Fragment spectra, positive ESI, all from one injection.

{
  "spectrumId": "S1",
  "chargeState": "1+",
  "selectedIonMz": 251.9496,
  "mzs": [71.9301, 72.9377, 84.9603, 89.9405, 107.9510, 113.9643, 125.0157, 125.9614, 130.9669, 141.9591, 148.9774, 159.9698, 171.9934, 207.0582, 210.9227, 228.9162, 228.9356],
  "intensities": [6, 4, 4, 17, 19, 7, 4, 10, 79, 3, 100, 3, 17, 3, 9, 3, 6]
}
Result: Likely inorganic or metal-containing ion. Elutes at 6.4 min.

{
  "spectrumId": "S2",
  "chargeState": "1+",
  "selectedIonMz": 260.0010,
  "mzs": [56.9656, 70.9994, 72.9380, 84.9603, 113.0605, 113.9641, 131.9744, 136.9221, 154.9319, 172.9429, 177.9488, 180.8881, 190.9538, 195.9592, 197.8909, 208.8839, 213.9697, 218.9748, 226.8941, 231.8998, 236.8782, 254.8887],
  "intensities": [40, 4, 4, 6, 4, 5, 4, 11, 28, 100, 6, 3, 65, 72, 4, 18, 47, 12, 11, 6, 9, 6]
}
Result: Likely inorganic or metal-containing ion. Elutes at 6.5 min.

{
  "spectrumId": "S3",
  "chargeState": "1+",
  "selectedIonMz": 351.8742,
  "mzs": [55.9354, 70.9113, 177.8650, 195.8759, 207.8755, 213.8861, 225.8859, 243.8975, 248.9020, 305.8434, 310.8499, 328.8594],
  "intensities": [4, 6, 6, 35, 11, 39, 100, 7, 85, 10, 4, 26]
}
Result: Likely inorganic or metal-containing ion. Elutes at 6.6 min.

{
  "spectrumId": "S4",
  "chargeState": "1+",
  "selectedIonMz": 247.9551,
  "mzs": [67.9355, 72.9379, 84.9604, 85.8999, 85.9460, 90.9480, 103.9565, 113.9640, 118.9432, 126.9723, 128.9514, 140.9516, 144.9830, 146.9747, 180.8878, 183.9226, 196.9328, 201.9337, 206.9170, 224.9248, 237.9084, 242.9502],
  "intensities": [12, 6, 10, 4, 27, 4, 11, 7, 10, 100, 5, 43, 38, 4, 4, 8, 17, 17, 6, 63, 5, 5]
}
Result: Likely inorganic or metal-containing ion. Elutes at 6.7 min.

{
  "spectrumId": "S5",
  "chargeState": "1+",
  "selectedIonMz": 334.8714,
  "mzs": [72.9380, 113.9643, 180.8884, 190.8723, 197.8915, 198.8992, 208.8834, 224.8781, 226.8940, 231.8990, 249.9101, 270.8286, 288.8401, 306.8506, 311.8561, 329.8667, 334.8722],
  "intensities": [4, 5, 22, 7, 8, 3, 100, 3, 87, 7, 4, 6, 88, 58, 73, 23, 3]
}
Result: Likely inorganic or metal-containing ion. Elutes at 6.8 min.

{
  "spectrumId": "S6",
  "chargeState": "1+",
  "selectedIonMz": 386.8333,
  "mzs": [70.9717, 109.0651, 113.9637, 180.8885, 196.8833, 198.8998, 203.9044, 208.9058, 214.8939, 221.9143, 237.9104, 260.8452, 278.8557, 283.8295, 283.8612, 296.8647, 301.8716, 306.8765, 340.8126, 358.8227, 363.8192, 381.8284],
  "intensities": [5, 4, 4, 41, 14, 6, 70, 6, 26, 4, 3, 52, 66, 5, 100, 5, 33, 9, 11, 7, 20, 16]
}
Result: Likely inorganic or metal-containing ion. Elutes at 6.9 min.

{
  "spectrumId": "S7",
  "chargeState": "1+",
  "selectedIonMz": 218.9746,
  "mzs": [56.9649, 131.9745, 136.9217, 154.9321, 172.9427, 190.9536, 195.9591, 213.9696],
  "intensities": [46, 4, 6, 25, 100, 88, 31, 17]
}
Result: Likely inorganic or metal-containing ion. Elutes at 6.9 min.

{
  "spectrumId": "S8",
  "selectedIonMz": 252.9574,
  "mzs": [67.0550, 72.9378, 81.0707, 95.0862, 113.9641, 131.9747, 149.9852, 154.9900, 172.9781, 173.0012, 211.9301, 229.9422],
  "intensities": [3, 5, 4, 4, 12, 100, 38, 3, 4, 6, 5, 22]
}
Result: Likely inorganic or metal-containing ion. Elutes at 6.9 min.

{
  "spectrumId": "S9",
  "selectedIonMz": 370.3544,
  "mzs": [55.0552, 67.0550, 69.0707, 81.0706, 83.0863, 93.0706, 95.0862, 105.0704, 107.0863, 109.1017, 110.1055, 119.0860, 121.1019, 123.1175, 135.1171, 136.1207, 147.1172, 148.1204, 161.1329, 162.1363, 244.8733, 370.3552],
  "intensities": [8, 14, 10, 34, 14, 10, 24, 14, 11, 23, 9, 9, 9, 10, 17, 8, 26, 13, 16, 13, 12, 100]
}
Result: The ion is C27H45+. Likely class: Steroids and steroid derivatives. The selected precursor is its M+1 isotope peak. Elutes at 6.9 min.

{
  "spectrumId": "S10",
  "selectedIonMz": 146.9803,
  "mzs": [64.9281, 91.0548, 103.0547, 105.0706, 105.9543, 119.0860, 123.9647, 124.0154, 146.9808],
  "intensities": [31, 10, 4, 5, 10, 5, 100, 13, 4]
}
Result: Likely inorganic or metal-containing ion. Elutes at 7.0 min.

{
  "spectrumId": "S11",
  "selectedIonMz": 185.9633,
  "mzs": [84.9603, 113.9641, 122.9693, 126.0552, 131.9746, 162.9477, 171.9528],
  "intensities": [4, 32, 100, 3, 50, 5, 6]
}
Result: Likely inorganic or metal-containing ion. Elutes at 7.1 min.

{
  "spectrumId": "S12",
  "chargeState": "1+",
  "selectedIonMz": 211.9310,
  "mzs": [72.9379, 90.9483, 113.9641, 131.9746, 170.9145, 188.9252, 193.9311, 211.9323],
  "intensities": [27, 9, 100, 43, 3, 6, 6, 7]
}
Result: Likely inorganic or metal-containing ion. Elutes at 7.1 min.

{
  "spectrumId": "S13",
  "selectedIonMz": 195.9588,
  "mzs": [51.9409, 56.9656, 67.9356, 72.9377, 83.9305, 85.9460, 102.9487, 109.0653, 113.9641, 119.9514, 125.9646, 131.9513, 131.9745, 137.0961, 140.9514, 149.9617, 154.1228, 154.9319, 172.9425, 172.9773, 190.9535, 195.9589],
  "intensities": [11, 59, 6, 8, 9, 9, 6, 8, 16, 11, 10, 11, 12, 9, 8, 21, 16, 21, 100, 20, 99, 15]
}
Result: Likely inorganic or metal-containing ion. Elutes at 7.1 min.

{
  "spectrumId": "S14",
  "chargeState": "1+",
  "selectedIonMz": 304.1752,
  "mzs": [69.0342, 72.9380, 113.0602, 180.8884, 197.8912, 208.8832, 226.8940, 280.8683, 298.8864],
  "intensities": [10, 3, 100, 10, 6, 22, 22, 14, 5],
  "ann": ["C4H5O+ (*C(=O)C(=C)C)", "", "C6H9O2+ (*CCOC(=O)C(=C)C)", "", "", "", "", "", ""]
}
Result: Likely C=C(C)C(=O)OCCOCCOCCOC(=O)C(=C)C (C14H22O6, [M+NH4]+). Elutes at 7.2 min.
Possible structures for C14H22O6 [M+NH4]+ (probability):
- C=C(C)C(=O)OCCOCCOCCOC(=O)C(=C)C 0.74
- not listed 0.26

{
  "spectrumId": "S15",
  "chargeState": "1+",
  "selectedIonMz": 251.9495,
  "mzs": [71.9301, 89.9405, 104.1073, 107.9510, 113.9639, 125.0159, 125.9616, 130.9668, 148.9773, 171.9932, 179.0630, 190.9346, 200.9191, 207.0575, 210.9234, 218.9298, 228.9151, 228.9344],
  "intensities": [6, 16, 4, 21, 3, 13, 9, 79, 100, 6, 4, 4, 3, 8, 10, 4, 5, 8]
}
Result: Likely inorganic or metal-containing ion. Elutes at 7.4 min.

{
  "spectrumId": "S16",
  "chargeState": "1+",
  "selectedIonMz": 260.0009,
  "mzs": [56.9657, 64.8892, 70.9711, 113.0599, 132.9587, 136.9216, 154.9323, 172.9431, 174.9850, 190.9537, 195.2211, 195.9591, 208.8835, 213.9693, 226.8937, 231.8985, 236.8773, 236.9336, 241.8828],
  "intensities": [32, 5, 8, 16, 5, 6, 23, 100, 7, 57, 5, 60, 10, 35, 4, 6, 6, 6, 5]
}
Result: Likely inorganic or metal-containing ion. Elutes at 7.4 min.

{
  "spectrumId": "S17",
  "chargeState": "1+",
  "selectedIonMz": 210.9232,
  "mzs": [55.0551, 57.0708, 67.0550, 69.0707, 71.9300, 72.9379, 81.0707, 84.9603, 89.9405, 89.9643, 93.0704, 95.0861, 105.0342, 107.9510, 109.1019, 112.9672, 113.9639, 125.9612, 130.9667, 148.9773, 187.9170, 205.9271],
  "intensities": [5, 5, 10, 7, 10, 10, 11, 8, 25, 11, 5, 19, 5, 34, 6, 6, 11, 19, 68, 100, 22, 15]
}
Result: Likely inorganic or metal-containing ion. Elutes at 7.5 min.

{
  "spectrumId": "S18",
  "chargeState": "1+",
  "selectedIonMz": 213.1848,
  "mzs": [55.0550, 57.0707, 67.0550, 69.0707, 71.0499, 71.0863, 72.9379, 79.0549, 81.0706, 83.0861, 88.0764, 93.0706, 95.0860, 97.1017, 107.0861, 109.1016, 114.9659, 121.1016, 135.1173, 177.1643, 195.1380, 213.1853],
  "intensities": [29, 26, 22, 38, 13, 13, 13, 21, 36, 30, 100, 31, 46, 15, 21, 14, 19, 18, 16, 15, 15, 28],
  "ann": ["C4H7+", "C4H9+", "C5H7+", "C5H9+", "C4H7O+", "C5H11+", "", "C6H7+", "C6H9+", "C6H11+", "", "C7H9+", "C7H11+", "C7H13+", "C8H11+", "C8H13+", "", "", "C10H15+ loss of C3H10O2", "C13H21+ loss of 2 H2O", "", "C13H25O2+ (precursor)"]
}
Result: The ion is C13H25O2+. Elutes at 7.5 min.

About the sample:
Sample origin: Mus musculus
Acquired on: Q Exactive Plus
Study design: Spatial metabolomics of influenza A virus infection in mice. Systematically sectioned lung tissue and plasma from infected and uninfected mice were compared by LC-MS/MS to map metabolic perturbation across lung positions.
This injection: latitude and longitude as deposited: 35.19 N, 97.44 W; material: lung tissue; treatment: influenza A virus infection; extract: methanol-water then dichloromethane-methanol; method: C8 reverse phase, positive polarity, ddMS2, Q Exactive Plus; health: influenza
Project: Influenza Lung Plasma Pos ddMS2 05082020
